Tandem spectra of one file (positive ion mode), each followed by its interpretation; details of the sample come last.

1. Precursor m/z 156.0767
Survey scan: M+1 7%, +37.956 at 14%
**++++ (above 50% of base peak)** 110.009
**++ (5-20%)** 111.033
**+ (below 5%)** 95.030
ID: Tentative composition C6H10N3O2+. A better scan would help confirm this. Some main peaks are unassigned, so the spectrum may be mixed. Elutes at 316 s. Energy setting: 35.

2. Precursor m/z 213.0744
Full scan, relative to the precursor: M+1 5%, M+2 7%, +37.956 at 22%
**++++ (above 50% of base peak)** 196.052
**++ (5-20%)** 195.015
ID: Tentative composition C6H14KN4O2+. This ion alone may not settle the call. Some main peaks are unassigned, so the spectrum may be mixed. Elutes at 336 s. Energy setting: 35.

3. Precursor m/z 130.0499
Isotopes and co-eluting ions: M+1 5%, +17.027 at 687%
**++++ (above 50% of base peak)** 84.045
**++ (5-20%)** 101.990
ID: Composition C5H8NO3+; not identified further. Elutes at 352 s. Energy setting: 35.
Candidates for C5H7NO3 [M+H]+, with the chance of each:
  0.26 Pyroglutamic acid, O=C1CCC(C(=O)O)N1
  0.74 something else
Assigned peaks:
  m/z 84.045 C4H6NO+ (CH2O2 lost)

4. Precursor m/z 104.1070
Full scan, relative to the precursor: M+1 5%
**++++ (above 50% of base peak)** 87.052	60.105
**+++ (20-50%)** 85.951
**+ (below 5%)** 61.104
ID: Tentative composition C5H14NO+. A better scan would help confirm this. Some main peaks are unassigned, so the spectrum may be mixed. Elutes at 352 s. Energy setting: 35.

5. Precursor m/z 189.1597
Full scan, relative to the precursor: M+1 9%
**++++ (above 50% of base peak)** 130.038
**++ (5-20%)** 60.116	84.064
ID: Tentative composition C9H21N2O2+. A better scan would help confirm this. Some main peaks are unassigned, so the spectrum may be mixed. Elutes at 322 s. Energy setting: 35.

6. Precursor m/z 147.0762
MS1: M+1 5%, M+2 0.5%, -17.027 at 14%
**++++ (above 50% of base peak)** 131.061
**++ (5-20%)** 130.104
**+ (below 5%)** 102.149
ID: Composition C5H11N2O3+; not identified further. This ion alone may not settle the call. Some main peaks are unassigned, so the spectrum may be mixed. Elutes at 351 s. Energy setting: 35.

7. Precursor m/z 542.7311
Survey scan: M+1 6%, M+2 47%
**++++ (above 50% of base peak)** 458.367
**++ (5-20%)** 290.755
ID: Reads as inorganic or metal-containing ion. A better scan would help confirm this. Elutes at 328 s. Energy setting: 35.

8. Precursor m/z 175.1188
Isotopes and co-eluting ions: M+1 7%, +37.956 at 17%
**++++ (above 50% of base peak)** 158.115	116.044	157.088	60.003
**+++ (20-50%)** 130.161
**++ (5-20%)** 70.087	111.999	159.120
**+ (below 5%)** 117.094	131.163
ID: Tentative composition C6H15N4O2+. A better scan would help confirm this. Some main peaks are unassigned, so the spectrum may be mixed. Elutes at 332 s. Energy setting: 35.

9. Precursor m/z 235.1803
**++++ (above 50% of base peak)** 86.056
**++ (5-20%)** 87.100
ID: Tentative composition C14H23N2O+. Some main peaks are unassigned, so the spectrum may be mixed. Elutes at 339 s. Energy setting: 35.

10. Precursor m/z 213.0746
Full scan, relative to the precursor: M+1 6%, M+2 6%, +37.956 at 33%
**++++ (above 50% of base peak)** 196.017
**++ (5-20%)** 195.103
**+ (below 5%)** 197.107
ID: Tentative composition C6H14KN4O2+. This ion alone may not settle the call. Some main peaks are unassigned, so the spectrum may be mixed. Elutes at 334 s. Energy setting: 35.

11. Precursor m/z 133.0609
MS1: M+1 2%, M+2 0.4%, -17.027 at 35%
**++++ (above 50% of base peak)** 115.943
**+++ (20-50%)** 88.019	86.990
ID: Tentative composition C4H9N2O3+. A better scan would help confirm this. Some main peaks are unassigned, so the spectrum may be mixed. Elutes at 347 s. Energy setting: 35.

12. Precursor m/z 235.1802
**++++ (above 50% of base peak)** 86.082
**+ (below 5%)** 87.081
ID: Tentative composition C14H23N2O+. Some main peaks are unassigned, so the spectrum may be mixed. Elutes at 337 s. Energy setting: 35.

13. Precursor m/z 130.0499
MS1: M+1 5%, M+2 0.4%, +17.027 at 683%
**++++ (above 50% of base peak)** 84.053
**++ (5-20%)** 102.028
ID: Tentative composition C5H8NO3+. Some main peaks are unassigned, so the spectrum may be mixed. Elutes at 349 s. Energy setting: 35.

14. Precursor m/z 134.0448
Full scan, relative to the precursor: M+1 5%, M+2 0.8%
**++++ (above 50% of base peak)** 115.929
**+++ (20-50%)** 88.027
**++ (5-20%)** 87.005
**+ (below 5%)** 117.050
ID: Composition C4H8NO4+; not identified further. A better scan would help confirm this. Some main peaks are unassigned, so the spectrum may be mixed. Elutes at 347 s. Energy setting: 35.

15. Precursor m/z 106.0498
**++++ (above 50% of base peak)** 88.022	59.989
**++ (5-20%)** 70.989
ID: Tentative composition C3H8NO3+. Some main peaks are unassigned, so the spectrum may be mixed. The spectrum may be mixed. Elutes at 342 s. Energy setting: 35.

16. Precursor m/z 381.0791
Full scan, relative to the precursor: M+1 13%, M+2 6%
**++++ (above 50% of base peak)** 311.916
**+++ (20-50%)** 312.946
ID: Reads as inorganic or metal-containing ion. A better scan would help confirm this. Elutes at 337 s. Energy setting: 35.

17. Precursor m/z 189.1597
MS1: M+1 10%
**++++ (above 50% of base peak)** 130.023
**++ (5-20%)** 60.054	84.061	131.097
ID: Tentative composition C9H21N2O2+. A better scan would help confirm this. Some main peaks are unassigned, so the spectrum may be mixed. Elutes at 331 s. Energy setting: 35.

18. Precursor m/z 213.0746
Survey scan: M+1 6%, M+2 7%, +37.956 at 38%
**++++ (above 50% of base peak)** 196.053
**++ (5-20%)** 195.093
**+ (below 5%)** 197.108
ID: Tentative composition C6H14KN4O2+. This ion alone may not settle the call. Some main peaks are unassigned, so the spectrum may be mixed. Elutes at 332 s. Energy setting: 35.

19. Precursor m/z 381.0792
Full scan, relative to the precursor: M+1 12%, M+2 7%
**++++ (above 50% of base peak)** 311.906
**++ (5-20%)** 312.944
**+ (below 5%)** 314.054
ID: Reads as inorganic or metal-containing ion. A better scan would help confirm this. Elutes at 339 s. Energy setting: 35.

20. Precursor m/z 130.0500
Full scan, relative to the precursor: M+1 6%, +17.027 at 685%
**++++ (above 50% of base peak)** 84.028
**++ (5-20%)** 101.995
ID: Tentative composition C5H8NO3+. A better scan would help confirm this. Some main peaks are unassigned, so the spectrum may be mixed. Elutes at 348 s. Energy setting: 35.

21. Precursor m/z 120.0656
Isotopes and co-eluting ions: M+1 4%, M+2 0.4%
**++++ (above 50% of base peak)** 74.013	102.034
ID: Tentative composition C4H10NO3+. A better scan would help confirm this. Some main peaks are unassigned, so the spectrum may be mixed. Elutes at 353 s. Energy setting: 35.

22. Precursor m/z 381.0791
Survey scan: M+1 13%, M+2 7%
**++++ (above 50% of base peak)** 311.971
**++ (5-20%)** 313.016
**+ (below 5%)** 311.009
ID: Reads as inorganic or metal-containing ion. A better scan would help confirm this. Elutes at 340 s. Energy setting: 35.

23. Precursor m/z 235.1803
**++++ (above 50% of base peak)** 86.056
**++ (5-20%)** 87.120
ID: Tentative composition C14H23N2O+. Some main peaks are unassigned, so the spectrum may be mixed. Elutes at 322 s. Energy setting: 35.

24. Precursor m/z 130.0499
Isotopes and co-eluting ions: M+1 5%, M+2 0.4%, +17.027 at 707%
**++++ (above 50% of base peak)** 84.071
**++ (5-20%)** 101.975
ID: Tentative composition C5H8NO3+. A better scan would help confirm this. Some main peaks are unassigned, so the spectrum may be mixed. Elutes at 351 s. Energy setting: 35.

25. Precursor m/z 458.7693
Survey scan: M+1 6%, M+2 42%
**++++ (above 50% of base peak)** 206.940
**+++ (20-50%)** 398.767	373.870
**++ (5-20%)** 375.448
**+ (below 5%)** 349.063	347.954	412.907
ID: Reads as inorganic or metal-containing ion. Elutes at 327 s. Energy setting: 35.

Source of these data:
Source given for the study: Cucurbita maxima
MS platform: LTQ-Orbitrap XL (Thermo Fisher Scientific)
Run details: tissue: fruit; isolate: KDRI2022_SE67_CM0001; treatment: boiled; organism: Cucurbita maxima
Study: LC-MS analysis of boiled squash
